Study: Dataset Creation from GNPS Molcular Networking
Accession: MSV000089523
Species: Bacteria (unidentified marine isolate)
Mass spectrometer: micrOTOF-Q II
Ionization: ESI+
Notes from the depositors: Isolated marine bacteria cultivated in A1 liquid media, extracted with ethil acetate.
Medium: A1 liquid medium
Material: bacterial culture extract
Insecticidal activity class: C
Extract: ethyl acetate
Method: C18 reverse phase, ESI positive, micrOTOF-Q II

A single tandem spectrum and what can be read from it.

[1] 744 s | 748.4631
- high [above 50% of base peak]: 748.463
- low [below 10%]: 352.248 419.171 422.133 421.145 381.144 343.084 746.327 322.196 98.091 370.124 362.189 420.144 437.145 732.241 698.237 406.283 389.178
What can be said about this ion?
No confident match or formula.
